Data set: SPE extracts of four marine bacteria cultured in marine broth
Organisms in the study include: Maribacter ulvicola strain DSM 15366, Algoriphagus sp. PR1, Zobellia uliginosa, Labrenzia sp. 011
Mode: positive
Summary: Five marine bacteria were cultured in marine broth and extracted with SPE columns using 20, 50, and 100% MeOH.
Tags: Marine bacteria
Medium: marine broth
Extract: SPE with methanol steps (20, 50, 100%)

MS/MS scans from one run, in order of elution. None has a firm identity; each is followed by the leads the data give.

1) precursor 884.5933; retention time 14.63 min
70.9877	202
87.0448	371	C4H7O2+
89.0602	999	C4H9O2+
103.0392	202	C4H7O3+
121.0648	213	C8H9O+
131.0706	140	C6H11O3+
133.0859	722	C6H13O3+
177.1124	309	C8H17O4+
233.1899	321	C16H25O+
277.2163	311	C18H29O2+
Annotation?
[M+NH4]+ of C44H82O16; best candidate, uncertain: CC(C)(C)CC(C)(C)c1ccc(OCCOCCOCCOCCOCCOCCOCCOCCOCCOCCOCCOCCOCCOCCOCCO)cc1.
Candidates for C44H82O16 [M+NH4]+, with the chance of each: 54% CC(C)(C)CC(C)(C)c1ccc(OCCOCCOCCOCCOCCOCCOCCOCCOCCOCCOCCOCCOCCOCCOCCO)cc1; 46% something else

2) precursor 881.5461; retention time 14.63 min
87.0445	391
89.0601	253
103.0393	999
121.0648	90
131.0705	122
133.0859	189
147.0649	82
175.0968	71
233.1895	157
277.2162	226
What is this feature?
Fragments with one fitting formula: 131.0705 C6H11O3+, 103.0393 C4H7O3+, 89.0601 C4H9O2+, 87.0445 C4H7O2+. Commonly read as 89.0601 (polyethylene glycol unit), though other structures fit. No confident formula. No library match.

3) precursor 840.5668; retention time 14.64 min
87.0445	438	C4H7O2+
89.0601	999	C4H9O2+
121.0649	153	C8H9O+
130.0865	129
131.0706	127	C6H11O3+
133.0859	756	C6H13O3+
147.0806	123	C10H11O+
177.1121	287	C8H17O4+
233.1897	356	C16H25O+
277.2155	381	C18H29O2+
Annotation?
Likely formula C42H78O15 ([M+NH4]+, ion C42H82NO15+).
Candidates for C42H78O15 [M+NH4]+, with the chance of each: 30% Triton X-100.14, CC(C)(C)CC(C)(C)c1ccc(OCCOCCOCCOCCOCCOCCOCCOCCOCCOCCOCCOCCOCCOCCO)cc1; 15% CCCCCCCCc1ccc(OCCOCCOCCOCCOCCOCCOCCOCCOCCOCCOCCOCCOCCOCCO)cc1; 55% something else

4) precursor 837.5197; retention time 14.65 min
87.0445	416	C4H7O2+
89.0602	240	C4H9O2+
103.0393	999	C4H7O3+
121.0648	83	C8H9O+
131.0702	173	C6H11O3+
133.0860	197	C6H13O3+
147.0654	113	C6H11O4+
175.0969	71	C8H15O4+
233.1895	177	C16H25O+
277.2159	199	C18H29O2+
Annotation?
Best ion formula, uncertain: C42H77O16+.
Candidates for C42H76O16 [M+H]+, with the chance of each: 18% CCCCCCCCc1ccc(OCCOCCOCCOCCOCCOCCOCCOCCOCCOCCOCCOCCOCCOCC(=O)O)cc1; 10% CC(C)(C)CC(C)(C)c1ccc(OCCOCCOCCOCCOCCOCCOCCOCCOCCOCCOCCOCCOCCOCC(=O)O)cc1 (in silico); 72% something else

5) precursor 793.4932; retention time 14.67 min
57.0707	270	C4H9+
87.0445	419	C4H7O2+
89.0601	247	C4H9O2+
103.0393	999	C4H7O3+
121.0651	93	C8H9O+
131.0703	124	C6H11O3+
133.0859	189	C6H13O3+
147.0651	100	C6H11O4+
233.1901	160	C16H25O+
277.2158	207	C18H29O2+
Which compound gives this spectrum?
Best ion formula, uncertain: C40H73O15+.

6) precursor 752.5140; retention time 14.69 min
57.0707	544	C4H9+ (piece *C(C)(C)C)
87.0445	329	C4H7O2+
89.0601	999	C4H9O2+ (piece *CCOCCO)
121.0650	204	C8H9O+
130.0865	195
133.0859	761	C6H13O3+ (piece *CCOCCOCCO)
147.0801	138	C10H11O+
177.1121	245	C8H17O4+ (piece *CCOCCOCCOCCO)
233.1898	261	C16H25O+ (piece *CCOc1ccc(C(C)(C)CC(C)(C)C)cc1)
277.2159	374	C18H29O2+ (piece *CCOCCOc1ccc(C(C)(C)CC(C)(C)C)cc1)
Annotation?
Likely CC(C)(C)CC(C)(C)c1ccc(OCCOCCOCCOCCOCCOCCOCCOCCOCCOCCOCCOCCO)cc1 (C38H70O13, [M+NH4]+).
Candidates for C38H70O13 [M+NH4]+, with the chance of each: 74% CC(C)(C)CC(C)(C)c1ccc(OCCOCCOCCOCCOCCOCCOCCOCCOCCOCCOCCOCCO)cc1; 4% CCCCCCCCc1ccc(OCCOCCOCCOCCOCCOCCOCCOCCOCCOCCOCCOCCO)cc1; 22% something else

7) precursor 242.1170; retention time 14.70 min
69.0704	147	C5H9+
70.8771	59
97.0606	45
146.0603	55	C9H8NO+
158.0598	40	C10H8NO+
200.1070	138	C13H14NO+
200.2009	137
202.1222	312
214.1225	97	C14H16NO+
242.1171	999	precursor
Which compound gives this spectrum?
Best ion formula, uncertain: C15H16NO2+.

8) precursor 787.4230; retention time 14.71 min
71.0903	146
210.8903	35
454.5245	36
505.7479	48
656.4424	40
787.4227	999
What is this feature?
Composition C38H68KO14+; not identified further. Another ion of the same compound would help confirm this.

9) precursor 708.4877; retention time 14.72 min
57.0707	464	C4H9+ (piece *C(C)(C)C)
87.0445	298	C4H7O2+
89.0601	999	C4H9O2+ (piece *CCOCCO)
121.0649	171	C8H9O+
130.0867	174
133.0859	819	C6H13O3+ (piece *CCOCCOCCO)
165.0910	126	C10H13O2+
177.1123	223	C8H17O4+ (piece *CCOCCOCCOCCO)
233.1897	280	C16H25O+ (piece *CCOc1ccc(C(C)(C)CC(C)(C)C)cc1)
277.2158	364	C18H29O2+ (piece *CCOCCOc1ccc(C(C)(C)CC(C)(C)C)cc1)
What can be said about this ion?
Likely Octoxynol-11, CC(C)(C)CC(C)(C)c1ccc(OCCOCCOCCOCCOCCOCCOCCOCCOCCOCCOCCO)cc1 (C36H66O12, [M+NH4]+).
Candidates for C36H66O12 [M+NH4]+, with the chance of each: 74% Octoxynol-11, CC(C)(C)CC(C)(C)c1ccc(OCCOCCOCCOCCOCCOCCOCCOCCOCCOCCOCCO)cc1; 3% CCCCCCCCc1ccc(OCCOCCOCCOCCOCCOCCOCCOCCOCCOCCOCCO)cc1; 23% something else

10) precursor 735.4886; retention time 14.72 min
57.0707	513	C4H9+
87.0443	328	C4H7O2+
89.0600	999	C4H9O2+
121.0649	86	C8H9O+
130.0863	207
133.0860	861	C6H13O3+
147.0806	99	C10H11O+
177.1127	219	C8H17O4+
233.1897	273	C16H25O+
277.2160	455	C18H29O2+
Annotation?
[M+H]+ of C38H70O13; best candidate, uncertain: CC(C)(C)CC(C)(C)c1ccc(OCCOCCOCCOCCOCCOCCOCCOCCOCCOCCOCCOCCO)cc1.
Candidates for C38H70O13 [M+H]+, with the chance of each: 52% CC(C)(C)CC(C)(C)c1ccc(OCCOCCOCCOCCOCCOCCOCCOCCOCCOCCOCCOCCO)cc1; 6% CCCCCCCCc1ccc(OCCOCCOCCOCCOCCOCCOCCOCCOCCOCCOCCOCCO)cc1; 42% something else

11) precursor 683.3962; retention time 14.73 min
77.0102	11
97.0598	37
127.0910	11
393.3033	13
601.3230	14
625.3905	175	C32H58NaO10+
683.3967	999	precursor
What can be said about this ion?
Likely formula C34H60O12 ([M+Na]+, ion C34H60NaO12+). Another ion of the same compound would help confirm this.

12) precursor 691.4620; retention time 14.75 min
57.0707	570	C4H9+
87.0446	299	C4H7O2+
89.0601	999	C4H9O2+
121.0652	157	C8H9O+
130.0864	223
131.0706	74	C6H11O3+
133.0859	762	C6H13O3+
177.1123	269	C8H17O4+
233.1892	260	C16H25O+
277.2157	373	C18H29O2+
What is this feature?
[M+H]+ of C36H66O12; best candidate, uncertain: Octoxynol-11, CC(C)(C)CC(C)(C)c1ccc(OCCOCCOCCOCCOCCOCCOCCOCCOCCOCCOCCO)cc1.
Candidates for C36H66O12 [M+H]+, with the chance of each: 52% Octoxynol-11, CC(C)(C)CC(C)(C)c1ccc(OCCOCCOCCOCCOCCOCCOCCOCCOCCOCCOCCO)cc1; 5% CCCCCCCCc1ccc(OCCOCCOCCOCCOCCOCCOCCOCCOCCOCCOCCO)cc1; 43% something else

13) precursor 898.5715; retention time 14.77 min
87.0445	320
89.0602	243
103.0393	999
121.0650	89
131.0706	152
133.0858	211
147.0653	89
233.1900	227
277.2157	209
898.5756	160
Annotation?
Fragments with one fitting formula: 131.0706 C6H11O3+, 121.0650 C8H9O+, 103.0393 C4H7O3+, 89.0602 C4H9O2+, 87.0445 C4H7O2+. Commonly read as 89.0602 (polyethylene glycol unit), though other structures fit. No confident formula. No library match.

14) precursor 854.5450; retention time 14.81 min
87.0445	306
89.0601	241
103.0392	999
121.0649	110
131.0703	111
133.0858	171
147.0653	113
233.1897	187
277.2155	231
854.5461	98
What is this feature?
Fragments with one fitting formula: 131.0703 C6H11O3+, 121.0649 C8H9O+, 103.0392 C4H7O3+, 89.0601 C4H9O2+, 87.0445 C4H7O2+. Commonly read as 89.0601 (polyethylene glycol unit), though other structures fit. No confident formula. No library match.

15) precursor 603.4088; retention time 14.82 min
57.0707	672	C4H9+
87.0445	256	C4H7O2+
89.0602	999	C4H9O2+
121.0650	237	C8H9O+
130.0864	147
133.0859	724	C6H13O3+
165.0904	203	C10H13O2+
177.1124	236	C8H17O4+
233.1897	327	C16H25O+
277.2162	368	C18H29O2+
Which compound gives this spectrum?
[M+H]+ of C32H58O10; best candidate, uncertain: Igepal CA, CC(C)(C)CC(C)(C)c1ccc(OCCOCCOCCOCCOCCOCCOCCOCCOCCO)cc1.
Candidates for C32H58O10 [M+H]+, with the chance of each: 57% Igepal CA, CC(C)(C)CC(C)(C)c1ccc(OCCOCCOCCOCCOCCOCCOCCOCCOCCO)cc1; 43% something else

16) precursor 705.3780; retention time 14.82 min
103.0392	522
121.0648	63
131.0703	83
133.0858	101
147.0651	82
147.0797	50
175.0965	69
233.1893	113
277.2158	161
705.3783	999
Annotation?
Fragments with one fitting formula: 121.0648 C8H9O+, 103.0392 C4H7O3+. Ranked ion formulas (unconfirmed): C45H53O7+ 0.31. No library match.

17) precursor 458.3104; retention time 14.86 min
57.0707	483	C4H9+
87.0445	637	C4H7O2+
89.0602	203
103.0393	840	C4H7O3+
121.0649	326	C8H9O+
135.0804	258	C9H11O+
165.0908	257	C10H13O2+
197.1171	602	C11H17O3+
265.1429	213
329.1590	999	C16H25O7+
Identity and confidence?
Likely formula C24H40O7 ([M+NH4]+, ion C24H44NO7+).
Candidates for C24H40O7 [M+NH4]+, with the chance of each: 12% CC(C)(C)CC(C)(C)c1ccc(OCCOCCOCCOCCOCC(=O)O)cc1 (in silico); 10% CCCCCC(C)(C)c1ccc(OCCOCCOCCOCCOCC(=O)O)cc1; 78% something else

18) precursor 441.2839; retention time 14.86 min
57.0707	530	C4H9+
87.0445	756	C4H7O2+
89.0601	270
103.0393	999	C4H7O3+
121.0649	515	C8H9O+
131.0703	188	C6H11O3+
135.0804	392	C9H11O+
165.0909	259	C10H13O2+
177.0907	180	C11H13O2+
197.1170	624	C11H17O3+
Best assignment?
[M+H]+ of C24H40O7; a weak lead is CCCCCCCCc1ccc(OCCOCCOCCOCCOCC(=O)O)cc1 or something close to it.
Candidates for C24H40O7 [M+H]+, with the chance of each: 29% CCCCCCCCc1ccc(OCCOCCOCCOCCOCC(=O)O)cc1; 4% CCCCCC(C)(C)c1ccc(OCCOCCOCCOCCOCC(=O)O)cc1; 3% CC(C)(C)CC(C)(C)c1ccc(OCCOCCOCCOCCOCC(=O)O)cc1 (in silico); 64% something else

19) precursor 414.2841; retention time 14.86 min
57.0707	581	C4H9+
87.0445	999	C4H7O2+
103.0392	465	C4H7O3+
121.0649	213	C8H9O+
135.0804	262	C9H11O+
153.0908	291	C9H13O2+
165.0909	203	C10H13O2+
221.1170	602	C13H17O3+
239.1273	308	C13H19O4+
285.1330	940	C14H21O6+
What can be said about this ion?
Likely formula C22H36O6 ([M+NH4]+, ion C22H40NO6+).
Candidates for C22H36O6 [M+NH4]+, with the chance of each: 11% CC(C)(C)CC(C)(C)c1ccc(OCCOCCOCCOCC(=O)O)cc1 (in silico); 8% 2-[2-[2-[2-(4-octylphenoxy)ethoxy]ethoxy]ethoxy]acetic acid, CCCCCCCCc1ccc(OCCOCCOCCOCC(=O)O)cc1; 5% CCCCCC(C)(C)c1ccc(OCCOCCOCCOCC(=O)O)cc1; 76% something else

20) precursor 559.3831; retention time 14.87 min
57.0707	620	C4H9+
87.0444	153	C4H7O2+
89.0602	999	C4H9O2+
121.0649	295	C8H9O+
130.0861	174
133.0860	783	C6H13O3+
165.0908	175	C10H13O2+
177.1125	203	C8H17O4+
233.1892	271	C16H25O+
277.2159	377	C18H29O2+
Identity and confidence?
[M+H]+ of C30H54O9; best candidate, uncertain: Anapoe-X-114, CC(C)(C)CC(C)(C)c1ccc(OCCOCCOCCOCCOCCOCCOCCOCCO)cc1.
Candidates for C30H54O9 [M+H]+, with the chance of each: 70% Anapoe-X-114, CC(C)(C)CC(C)(C)c1ccc(OCCOCCOCCOCCOCCOCCOCCOCCO)cc1; 30% something else

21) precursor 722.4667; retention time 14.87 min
57.0707	412	C4H9+
87.0445	360	C4H7O2+
89.0602	219	C4H9O2+
103.0392	999	C4H7O3+
121.0647	115	C8H9O+
131.0703	154	C6H11O3+
133.0859	146	C6H13O3+
147.0651	127	C6H11O4+
233.1895	200	C16H25O+
277.2159	303	C18H29O2+
Which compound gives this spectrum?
[M+NH4]+ of C36H64O13; a weak lead is CC(C)(C)CC(C)(C)c1ccc(OCCOCCOCCOCCOCCOCCOCCOCCOCCOCCOCC(=O)O)cc1 or something close to it.
Candidates for C36H64O13 [M+NH4]+, with the chance of each: 45% CC(C)(C)CC(C)(C)c1ccc(OCCOCCOCCOCCOCCOCCOCCOCCOCCOCCOCC(=O)O)cc1; 27% CCCCCCCCc1ccc(OCCOCCOCCOCCOCCOCCOCCOCCOCCOCCOCC(=O)O)cc1; 28% something else

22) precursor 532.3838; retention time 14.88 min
57.0707	658	C4H9+ (piece *C(C)(C)C)
89.0601	999
121.0649	348	C8H9O+
133.0858	816
165.0909	324	C10H13O2+
177.1121	244
233.1894	333	C16H25O+ (piece *CCOc1ccc(C(C)(C)CC(C)(C)C)cc1)
277.2159	508	C18H29O2+ (piece *CCOCCOc1ccc(C(C)(C)CC(C)(C)C)cc1)
403.2320	433	C20H35O8+ (piece *c1ccc(OCCOCCOCCOCCOCCOCCOCCO)cc1)
515.3575	685	C28H51O8+
Which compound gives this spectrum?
Likely CC(C)(C)CC(C)(C)c1ccc(OCCOCCOCCOCCOCCOCCOCCO)cc1 (C28H50O8, [M+NH4]+).
Candidates for C28H50O8 [M+NH4]+, with the chance of each: 74% CC(C)(C)CC(C)(C)c1ccc(OCCOCCOCCOCCOCCOCCOCCO)cc1; 26% something else

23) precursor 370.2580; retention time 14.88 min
57.0707	743	C4H9+
103.0392	427	C4H7O3+
121.0648	116	C8H9O+
133.0647	339	C9H9O+
135.0805	206	C9H11O+
149.0597	119	C9H9O2+
149.0959	619	C10H13O+
177.0909	999	C11H13O2+
223.0961	155
241.1067	883	C12H17O5+
Best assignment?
Likely formula C20H32O5 ([M+NH4]+, ion C20H36NO5+).
Candidates for C20H32O5 [M+NH4]+, with the chance of each: 13% CC(C)(C)CC(C)(C)c1ccc(OCCOCCOCC(=O)O)cc1 (in silico); 10% CCCCCC(C)(C)c1ccc(OCCOCCOCC(=O)O)cc1; 3% 2-[2-[2-(4-octylphenoxy)ethoxy]ethoxy]acetic acid, CCCCCCCCc1ccc(OCCOCCOCC(=O)O)cc1; 74% something else

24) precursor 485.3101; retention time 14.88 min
57.0707	359	C4H9+
87.0445	545	C4H7O2+
103.0393	999	C4H7O3+
121.0649	330	C8H9O+
131.0703	403	C6H11O3+
133.0861	166	C6H13O3+
135.0803	218	C9H11O+
165.0909	256	C10H13O2+
241.1432	252	C13H21O4+
277.2159	159	C18H29O2+
What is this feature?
[M+H]+ of C26H44O8; a weak lead is CCCCCCCCc1ccc(OCCOCCOCCOCCOCCOCC(=O)O)cc1 or something close to it.
Candidates for C26H44O8 [M+H]+, with the chance of each: 30% CC(C)(C)CC(C)(C)c1ccc(OCCOCCOCCOCCOCCOCC(=O)O)cc1; 29% CCCCCCCCc1ccc(OCCOCCOCCOCCOCCOCC(=O)O)cc1; 41% something else

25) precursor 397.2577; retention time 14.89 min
57.0707	340	C4H9+
87.0445	999	C4H7O2+
103.0392	462	C4H7O3+
121.0648	312	C8H9O+
133.0648	161	C9H9O+
135.0804	298	C9H11O+
153.0909	201	C9H13O2+
165.0909	146	C10H13O2+
221.1169	306	C13H17O3+
285.1322	140	C14H21O6+
Identity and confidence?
Likely formula C22H36O6 ([M+H]+, ion C22H37O6+).
Candidates for C22H36O6 [M+H]+, with the chance of each: 10% CC(C)(C)CC(C)(C)c1ccc(OCCOCCOCCOCC(=O)O)cc1 (in silico); 9% CCCCCC(C)(C)c1ccc(OCCOCCOCCOCC(=O)O)cc1; 7% 2-[2-[2-[2-(4-octylphenoxy)ethoxy]ethoxy]ethoxy]acetic acid, CCCCCCCCc1ccc(OCCOCCOCCOCC(=O)O)cc1; 74% something else

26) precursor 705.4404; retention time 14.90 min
57.0707	353	C4H9+
87.0445	438	C4H7O2+
89.0601	208	C4H9O2+
103.0392	999	C4H7O3+
121.0648	112	C8H9O+
131.0703	126	C6H11O3+
133.0860	171	C6H13O3+
147.0650	112	C6H11O4+
233.1898	140	C16H25O+
277.2161	191	C18H29O2+
What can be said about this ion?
Best ion formula, uncertain: C36H65O13+.

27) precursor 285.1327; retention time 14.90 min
87.0445	999	C4H7O2+
93.0703	92	C7H9+
103.0392	490	C4H7O3+
121.0649	478	C8H9O+
133.0648	175	C9H9O+
135.0804	327	C9H11O+
153.0909	119	C9H13O2+
165.0910	130	C10H13O2+
179.1066	72	C11H15O2+
221.1167	83	C13H17O3+
Best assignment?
Likely formula C14H20O6 ([M+H]+, ion C14H21O6+).

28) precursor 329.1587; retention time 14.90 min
87.0445	772	C4H7O2+
89.0601	280	C4H9O2+
93.0703	169	C7H9+
103.0393	957	C4H7O3+
121.0649	999	C8H9O+
135.0804	515	C9H11O+
149.0959	191	C10H13O+
165.0909	269	C10H13O2+
177.0908	151	C11H13O2+
197.1171	300	C11H17O3+
Best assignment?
[M+H]+ of C16H24O7; a weak lead is O=C(O)COCCOCCOCCOCCOc1ccccc1 or something close to it.
Candidates for C16H24O7 [M+H]+, with the chance of each: 16% O=C(O)COCCOCCOCCOCCOc1ccccc1; 84% something else

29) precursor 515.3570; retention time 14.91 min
57.0707	557	C4H9+ (piece *C(C)(C)C)
89.0602	999
121.0649	362	C8H9O+
133.0860	737
147.0802	175	C10H11O+
165.0910	285	C10H13O2+
177.1122	205
233.1899	360	C16H25O+ (piece *CCOc1ccc(C(C)(C)CC(C)(C)C)cc1)
277.2158	380	C18H29O2+ (piece *CCOCCOc1ccc(C(C)(C)CC(C)(C)C)cc1)
403.2321	223	C20H35O8+ (piece *c1ccc(OCCOCCOCCOCCOCCOCCOCCO)cc1)
What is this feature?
Likely CC(C)(C)CC(C)(C)c1ccc(OCCOCCOCCOCCOCCOCCOCCO)cc1 (C28H50O8, [M+H]+).
Candidates for C28H50O8 [M+H]+, with the chance of each: 72% CC(C)(C)CC(C)(C)c1ccc(OCCOCCOCCOCCOCCOCCOCCO)cc1; 28% something else

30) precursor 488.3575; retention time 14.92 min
57.0707	562	C4H9+ (piece *C(C)(C)C)
89.0602	999
121.0649	561	C8H9O+
133.0860	754
165.0910	420	C10H13O2+
177.1121	198
233.1896	319	C16H25O+ (piece *CCOc1ccc(C(C)(C)CC(C)(C)C)cc1)
277.2163	426
359.2059	890	C18H31O7+ (piece *c1ccc(OCCOCCOCCOCCOCCOCCO)cc1)
471.3315	768	C26H47O7+
What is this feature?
Likely CC(C)(C)CC(C)(C)c1ccc(OCCOCCOCCOCCOCCOCCO)cc1 (C26H46O7, [M+NH4]+).
Candidates for C26H46O7 [M+NH4]+, with the chance of each: 78% CC(C)(C)CC(C)(C)c1ccc(OCCOCCOCCOCCOCCOCCO)cc1; 22% something else

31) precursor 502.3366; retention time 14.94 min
57.0707	419	C4H9+
87.0445	476	C4H7O2+
103.0393	999	C4H7O3+
121.0649	276	C8H9O+
131.0702	432	C6H11O3+
165.0910	257	C10H13O2+
241.1430	314	C13H21O4+
277.2161	186	C18H29O2+
373.1852	665	C18H29O8+
502.3359	260	precursor
Which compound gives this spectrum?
[M+NH4]+ of C26H44O8; best candidate, uncertain: CC(C)(C)CC(C)(C)c1ccc(OCCOCCOCCOCCOCCOCC(=O)O)cc1.
Candidates for C26H44O8 [M+NH4]+, with the chance of each: 58% CC(C)(C)CC(C)(C)c1ccc(OCCOCCOCCOCCOCCOCC(=O)O)cc1; 12% CCCCCCCCc1ccc(OCCOCCOCCOCCOCCOCC(=O)O)cc1; 3% CCCCCC(C)(C)c1ccc(OCCOCCOCCOCCOCCOCC(=O)O)cc1; 27% something else

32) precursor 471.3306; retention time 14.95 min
57.0707	735	C4H9+ (piece *C(C)(C)C)
89.0602	999
121.0648	707	C8H9O+
130.0863	245
133.0861	782
165.0907	438	C10H13O2+
177.1119	194
233.1898	268	C16H25O+ (piece *CCOc1ccc(C(C)(C)CC(C)(C)C)cc1)
277.2164	363	C18H29O2+ (piece *CCOCCOc1ccc(C(C)(C)CC(C)(C)C)cc1)
359.2058	461	C18H31O7+ (piece *c1ccc(OCCOCCOCCOCCOCCOCCO)cc1)
What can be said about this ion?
Likely CC(C)(C)CC(C)(C)c1ccc(OCCOCCOCCOCCOCCOCCO)cc1 (C26H46O7, [M+H]+).
Candidates for C26H46O7 [M+H]+, with the chance of each: 77% CC(C)(C)CC(C)(C)c1ccc(OCCOCCOCCOCCOCCOCCO)cc1; 23% something else

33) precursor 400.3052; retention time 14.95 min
57.0707	289	C4H9+ (piece *C(C)(C)C)
89.0601	341
121.0649	404	C8H9O+
133.0861	207
147.0807	32
165.0910	335	C10H13O2+
209.1173	43	C12H17O3+
271.1538	999	C14H23O5+ (piece *c1ccc(OCCOCCOCCOCCO)cc1)
272.1577	88
383.2778	165	C22H39O5+
Annotation?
Likely Triton X-45(n=4), CC(C)(C)CC(C)(C)c1ccc(OCCOCCOCCOCCO)cc1 (C22H38O5, [M+NH4]+). Likely class: Benzene and substituted derivatives.
Candidates for C22H38O5 [M+NH4]+, with the chance of each: 79% Triton X-45(n=4), CC(C)(C)CC(C)(C)c1ccc(OCCOCCOCCOCCO)cc1; 21% something else

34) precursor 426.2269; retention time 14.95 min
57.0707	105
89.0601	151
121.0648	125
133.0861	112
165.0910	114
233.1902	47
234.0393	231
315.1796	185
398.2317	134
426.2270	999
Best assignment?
Neutral losses: CO to 398.2317. Fragments with one fitting formula: 133.0861 C6H13O3+, 89.0601 C4H9O2+, 57.0707 C4H9+. Commonly read as 133.0861 (polyethylene glycol unit), 89.0601 (polyethylene glycol unit), though other structures fit. Ranked ion formulas (unconfirmed): C17H36N3O7S+ 0.22. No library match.
